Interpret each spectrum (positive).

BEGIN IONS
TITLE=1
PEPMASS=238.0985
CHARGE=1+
89.039 10 C7H5+
105.035 14
115.055 10
116.062 11 C9H8+•
125.015 100 C7H6Cl+
127.013 25
128.063 11
129.067 9
165.011 9 C9H6ClO+
179.062 25 C11H12Cl+
207.057 32 C12H12ClO+
209.055 9
220.088 17 C13H15ClN+
238.100 17 precursor
END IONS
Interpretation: [M+H]+ of C13H16ClNO; probably Ketamine, CNC1(c2ccccc2Cl)CCCCC1=O or a near isomer. Confidence 0.86. Eluted at 11.3 min.
Possible structures for C13H16ClNO [M+H]+ (probability): Ketamine, CNC1(c2ccccc2Cl)CCCCC1=O, p=32%; 1-(2-chlorophenyl)-2-methyliminocyclohexan-1-ol, CN=C1CCCCC1(O)c1ccccc1Cl, p=16%; 2-(2-chlorophenyl)-3-(methylamino)cyclohexan-1-one, CNC1CCCC(=O)C1c1ccccc1Cl, p=4%; something else, p=48%

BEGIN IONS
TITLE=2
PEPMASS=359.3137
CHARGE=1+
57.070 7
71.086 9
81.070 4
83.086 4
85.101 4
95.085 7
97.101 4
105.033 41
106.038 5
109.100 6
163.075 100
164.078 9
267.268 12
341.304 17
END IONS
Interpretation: Ion formula C21H43O4+; adduct and structure open. Eluted at 10.8 min.

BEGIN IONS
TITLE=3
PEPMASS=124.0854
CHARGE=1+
42.034 52 C2H4N+
57.935 7
78.034 7 C5H4N+
80.050 16 C5H6N+
96.045 3
116.972 3
122.096 5
124.087 100 precursor
END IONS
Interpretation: C6H10N3+; most likely C6H9N3 as [M+H]+. No structure assigned. A better scan would help confirm this. Confidence 0.79. Eluted at 10.9 min.
Possible structures for C6H9N3 [M+H]+ (probability): 2,4,6-trimethyl-1,3,5-triazine, Cc1nc(C)nc(C)n1, p=15%; something else, p=85%

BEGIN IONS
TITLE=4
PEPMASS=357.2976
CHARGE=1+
55.054 11 C4H7+
69.070 7 C5H9+
77.039 7 C6H5+
81.070 10 C6H9+
95.086 11 C7H11+
105.033 53 C7H5O+
109.102 8 C8H13+
135.118 9
163.075 100
247.242 13 C18H31+
248.246 6
265.252 36 C18H33O+
339.288 16
340.293 7
END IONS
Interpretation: Ion formula C21H41O4+; adduct and structure open. Likely class: Glycerolipids. Confidence 1.00. Eluted at 10.3 min.

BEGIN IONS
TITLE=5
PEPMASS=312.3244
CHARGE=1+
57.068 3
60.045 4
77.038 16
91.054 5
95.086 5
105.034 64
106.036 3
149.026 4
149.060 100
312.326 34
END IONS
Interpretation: Ion formula probably C20H42NO+. This spectrum alone may not be enough to confirm it. Eluted at 11.2 min.

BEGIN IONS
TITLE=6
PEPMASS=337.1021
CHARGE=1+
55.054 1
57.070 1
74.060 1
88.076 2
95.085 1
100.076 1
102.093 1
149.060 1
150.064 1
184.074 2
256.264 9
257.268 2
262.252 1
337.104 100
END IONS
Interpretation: Ion formula C18H18NaO5+; adduct and structure open. This ion alone may not settle the call. Eluted at 11.0 min.

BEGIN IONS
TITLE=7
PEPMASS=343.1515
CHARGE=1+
77.038 14 C6H5+
91.055 4 C7H7+
100.076 5
105.033 86 C7H5O+
106.037 8
163.076 100 C10H11O2+
164.078 14
341.268 4
END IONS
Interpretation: [M+H]+ of C20H22O5; probably Di(propylene glycol) dibenzoate, CC(COCC(C)OC(=O)c1ccccc1)OC(=O)c1ccccc1 or a near isomer. Likely class: Benzene and substituted derivatives. Confidence 0.83. Eluted at 11.4 min.
Possible structures for C20H22O5 [M+H]+ (probability): Di(propylene glycol) dibenzoate, CC(COCC(C)OC(=O)c1ccccc1)OC(=O)c1ccccc1, p=30%; 2-(2-benzoyloxypropoxy)propyl benzoate, CC(COC(=O)c1ccccc1)OCC(C)OC(=O)c1ccccc1, p=11%; 3-(3-benzoyloxypropoxy)propyl benzoate, O=C(OCCCOCCCOC(=O)c1ccccc1)c1ccccc1, p=10%; 2-(1-benzoyloxypropan-2-yloxy)propyl benzoate, CC(COC(=O)c1ccccc1)OC(C)COC(=O)c1ccccc1, p=9%; something else, p=40%

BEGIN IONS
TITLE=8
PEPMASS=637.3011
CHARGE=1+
57.070 8 C4H9+
83.049 4 C5H7O+
147.117 18 C11H15+
239.046 7 C11H12O4P+
337.023 44 C11H15O8P2+
338.026 5
393.086 31 C15H23O8P2+
394.089 5
469.117 6 C21H27O8P2+
525.179 15 C25H35O8P2+
526.183 4
581.241 21 C29H43O8P2+
582.244 6
637.304 100 precursor
END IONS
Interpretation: Ion formula probably C33H51O8P2+. Confidence 0.58. Eluted at 10.1 min.
Possible structures for C33H50O8P2 [M+H]+ (probability): CC(C)(C)c1ccc(OP2(=O)OCC3(CO2)COP(=O)(Oc2ccc(C(C)(C)C)cc2C(C)(C)C)OC3)c(C(C)(C)C)c1, p=47%; something else, p=53%

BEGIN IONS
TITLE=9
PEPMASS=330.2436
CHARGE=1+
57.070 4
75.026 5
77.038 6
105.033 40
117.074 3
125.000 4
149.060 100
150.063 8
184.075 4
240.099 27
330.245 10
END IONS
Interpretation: Ion formula probably C18H36NO2S+. Eluted at 9.3 min.

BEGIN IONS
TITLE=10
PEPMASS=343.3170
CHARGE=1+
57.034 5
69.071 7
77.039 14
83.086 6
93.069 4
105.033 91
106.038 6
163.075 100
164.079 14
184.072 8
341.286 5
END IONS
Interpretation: Ion formula C21H43O3+; adduct and structure open. Eluted at 10.6 min.

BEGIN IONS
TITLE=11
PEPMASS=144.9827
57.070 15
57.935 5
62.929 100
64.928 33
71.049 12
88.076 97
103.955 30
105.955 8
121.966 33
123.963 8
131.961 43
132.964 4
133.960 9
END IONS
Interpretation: Likely inorganic or metal-containing ion. Confidence 0.80. Eluted at 11.8 min.

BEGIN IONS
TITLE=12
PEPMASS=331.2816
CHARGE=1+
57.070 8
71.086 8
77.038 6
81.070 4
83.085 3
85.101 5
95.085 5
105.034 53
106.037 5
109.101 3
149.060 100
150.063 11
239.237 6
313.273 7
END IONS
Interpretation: Ion formula C19H39O4+; adduct and structure open. Eluted at 10.1 min.

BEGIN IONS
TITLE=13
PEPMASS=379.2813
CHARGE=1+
91.054 26 C7H7+
93.070 21 C7H9+
105.070 23 C8H9+
119.085 20 C9H11+
121.101 17 C9H13+
131.086 18 C10H11+
133.102 15 C10H13+
171.117 14 C13H15+
189.163 17 C14H21+
203.180 27 C15H23+
269.226 42 C20H29+
287.236 100 C20H31O+
288.239 22
379.283 53 precursor
END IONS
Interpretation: C23H39O4+; most likely C23H38O4 as [M+H]+. No structure assigned. Likely class: Glycerolipids. Confidence 0.98. Eluted at 9.6 min.

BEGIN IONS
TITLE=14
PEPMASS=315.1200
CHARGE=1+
57.070 4 C4H9+
58.066 4
71.086 4 C5H11+
77.039 10 C6H5+
104.107 9
105.033 60 C7H5O+
106.037 4
109.101 3
149.060 100 C9H9O2+
150.063 14
280.080 4
291.685 6
END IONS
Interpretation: [M+H]+ of C18H18O5; probably Diethylene glycol dibenzoate, O=C(OCCOCCOC(=O)c1ccccc1)c1ccccc1 or a near isomer. Confidence 0.86. Eluted at 9.4 min.
Possible structures for C18H18O5 [M+H]+ (probability): Diethylene glycol dibenzoate, O=C(OCCOCCOC(=O)c1ccccc1)c1ccccc1, p=48%; something else, p=52%

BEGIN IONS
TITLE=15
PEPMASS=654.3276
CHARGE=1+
57.070 7 C4H9+
147.117 10 C11H15+
239.046 4 C11H12O4P+
337.023 27 C11H15O8P2+
393.085 38 C15H23O8P2+
394.090 6
469.115 6
525.179 29 C25H35O8P2+
526.182 8
581.241 41 C29H43O8P2+
582.244 17
637.304 100 C33H51O8P2+
638.307 35
639.311 5
END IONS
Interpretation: Tentatively CC(C)(C)c1ccc(OP2(=O)OCC3(CO2)COP(=O)(Oc2ccc(C(C)(C)C)cc2C(C)(C)C)OC3)c(C(C)(C)C)c1 (C33H50O8P2, [M+NH4]+). A better scan would help confirm this. Confidence 0.60. Eluted at 10.1 min.
Possible structures for C33H50O8P2 [M+NH4]+ (probability): CC(C)(C)c1ccc(OP2(=O)OCC3(CO2)COP(=O)(Oc2ccc(C(C)(C)C)cc2C(C)(C)C)OC3)c(C(C)(C)C)c1, p=60%; something else, p=40%

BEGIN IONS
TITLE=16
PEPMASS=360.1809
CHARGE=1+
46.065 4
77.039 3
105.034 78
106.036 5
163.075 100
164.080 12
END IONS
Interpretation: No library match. Candidate ion formulas, none certain: C17H30NO5S+ 0.23. Eluted at 11.7 min.

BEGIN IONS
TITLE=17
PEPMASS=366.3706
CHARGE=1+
55.054 2 C4H7+
57.070 3 C4H9+
69.070 1 C5H9+
71.085 2 C5H11+
74.060 2 C3H8NO+
83.085 1 C6H11+
88.076 4 C4H10NO+
102.092 3 C5H12NO+
109.100 1 C8H13+
199.965 2
243.098 3
284.294 11 C18H38NO+
285.296 2
366.372 100 precursor
END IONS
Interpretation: Tentatively N-cyclohexyloctadecanamide, CCCCCCCCCCCCCCCCCC(=O)NC1CCCCC1 or a related isomer (C24H47NO, [M+H]+). Confidence 0.58. Eluted at 11.5 min.
Possible structures for C24H47NO [M+H]+ (probability): N-cyclohexyloctadecanamide, CCCCCCCCCCCCCCCCCC(=O)NC1CCCCC1, p=58%; something else, p=42%

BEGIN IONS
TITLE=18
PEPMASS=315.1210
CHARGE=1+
77.038 13 C6H5+
105.033 54 C7H5O+
106.037 6
149.060 100 C9H9O2+
150.063 8
312.329 3
END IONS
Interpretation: [M+H]+ of C18H18O5; probably Diethylene glycol dibenzoate, O=C(OCCOCCOC(=O)c1ccccc1)c1ccccc1 or a near isomer. Confidence 0.88. Eluted at 11.0 min.
Possible structures for C18H18O5 [M+H]+ (probability): Diethylene glycol dibenzoate, O=C(OCCOCCOC(=O)c1ccccc1)c1ccccc1, p=49%; something else, p=51%

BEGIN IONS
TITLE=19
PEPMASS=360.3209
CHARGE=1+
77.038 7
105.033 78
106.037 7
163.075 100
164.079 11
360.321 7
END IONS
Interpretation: Ion formula C22H43NNaO+; adduct and structure open. This ion alone may not settle the call. Much of the strong signal is not assigned to this ion. Eluted at 11.2 min.

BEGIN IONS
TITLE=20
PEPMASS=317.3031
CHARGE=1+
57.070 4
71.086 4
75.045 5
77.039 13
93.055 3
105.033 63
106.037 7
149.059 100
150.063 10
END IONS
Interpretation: Ion formula probably C19H41O3+. A better scan would help confirm this. Eluted at 10.6 min.

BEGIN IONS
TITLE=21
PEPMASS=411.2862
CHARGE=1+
57.070 5 C4H9+
95.086 7 C7H11+
123.080 6 C8H11O+
231.102 4
233.153 4 C15H21O2+
299.161 5
313.180 11 C20H25O3+
355.226 100 C23H31O3+
356.230 26
357.230 4
END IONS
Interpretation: Ion formula probably C27H39O3+. Confidence 0.70. Eluted at 10.8 min.

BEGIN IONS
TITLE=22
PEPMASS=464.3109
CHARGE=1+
44.050 15 C2H6N+
55.054 4 C4H7+
69.070 7 C5H9+
84.081 8 C5H10N+
95.084 6
142.025 4 C2H9NO4P+
155.011 9 C3H8O5P+
173.021 13 C3H10O6P+
198.050 6
292.300 22 C20H38N+
293.301 6
310.309 18
446.302 14 C23H45NO5P+
464.312 100 precursor
END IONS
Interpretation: Likely the lipid LPE O-18:2 (C23H46NO6P, [M+H]+). Confidence 0.76. Eluted at 9.0 min.

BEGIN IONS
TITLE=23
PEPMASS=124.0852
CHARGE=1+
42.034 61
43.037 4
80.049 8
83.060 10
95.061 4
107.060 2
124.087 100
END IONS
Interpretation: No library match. No formula scored well. Small ions: 83.060 C4H7N2+, 80.049 C5H6N+, 42.034 C2H4N+. Eluted at 11.4 min.

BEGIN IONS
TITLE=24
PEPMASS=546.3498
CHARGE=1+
71.085 6 C5H11+
86.096 26 C5H12N+
104.107 100 C5H14NO+
146.982 25 C2H5NaO4P+
341.304 11 C21H41O3+
342.306 3
487.279 17 C23H45NaO7P+
543.844 3
546.351 93 precursor
END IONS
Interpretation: C26H54NNaO7P+; most likely C26H54NO7P as [M+Na]+. No structure assigned. Likely class: Glycerophospholipids. Confidence 0.98. Eluted at 9.5 min.

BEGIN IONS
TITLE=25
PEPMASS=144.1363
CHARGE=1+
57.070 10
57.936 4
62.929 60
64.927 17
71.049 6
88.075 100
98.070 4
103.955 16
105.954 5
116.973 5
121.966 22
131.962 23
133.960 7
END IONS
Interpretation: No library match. No formula scored well. Neutral losses: C4H8 to 88.075. Small ions: 88.075 C4H10NO+. Eluted at 11.3 min.

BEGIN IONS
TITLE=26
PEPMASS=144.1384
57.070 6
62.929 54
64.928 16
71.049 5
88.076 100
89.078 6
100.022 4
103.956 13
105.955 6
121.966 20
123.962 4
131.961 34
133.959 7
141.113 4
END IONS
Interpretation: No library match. No formula scored well. Neutral losses: C4H8 to 88.076. Small ions: 88.076 C4H10NO+, 57.070 C4H9+. Eluted at 11.4 min.

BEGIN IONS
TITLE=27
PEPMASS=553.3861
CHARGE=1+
133.084 1
263.199 1 C15H28NaO2+
298.345 1
313.180 21 C15H30NaO3S+
314.185 3
315.177 1
337.108 1
550.627 2
551.358 1
551.632 2
553.388 100 precursor
END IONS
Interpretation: Ion formula probably C30H58NaO5S+. Confidence 0.71. Eluted at 11.8 min.
Possible structures for C30H58O5S [M+Na]+ (probability): Didodecyl 3,3'-sulphinylbispropionate, CCCCCCCCCCCCOC(=O)CC[S+]([O-])CCC(=O)OCCCCCCCCCCCC, p=37%; something else, p=63%

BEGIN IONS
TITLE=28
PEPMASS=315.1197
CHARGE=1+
77.039 14 C6H5+
91.055 3
105.033 53 C7H5O+
106.037 6
149.060 100 C9H9O2+
150.063 6
END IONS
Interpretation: [M+H]+ of C18H18O5; probably Diethylene glycol dibenzoate, O=C(OCCOCCOC(=O)c1ccccc1)c1ccccc1 or a near isomer. Confidence 0.87. Eluted at 10.5 min.
Possible structures for C18H18O5 [M+H]+ (probability): Diethylene glycol dibenzoate, O=C(OCCOCCOC(=O)c1ccccc1)c1ccccc1, p=49%; something else, p=51%

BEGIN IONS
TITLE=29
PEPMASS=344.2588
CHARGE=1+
57.070 12 C4H9+
58.994 7 C2H3S+
75.027 9 C3H7S+
77.038 14 C6H5+
79.055 6 C6H7+
95.086 8 C7H11+
105.033 92 C7H5O+
106.038 9
109.099 7
163.075 100
164.078 12
240.269 8 C16H34N+
327.236 14 C19H35O2S+
344.260 95 precursor
END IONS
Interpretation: Ion formula probably C19H38NO2S+. Confidence 0.85. Eluted at 9.6 min.

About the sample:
Species: Mus musculus
MS platform: impact II
This injection: method: reversed-phase C18, positive mode, Impact II QTOF; material: kidney
Dataset: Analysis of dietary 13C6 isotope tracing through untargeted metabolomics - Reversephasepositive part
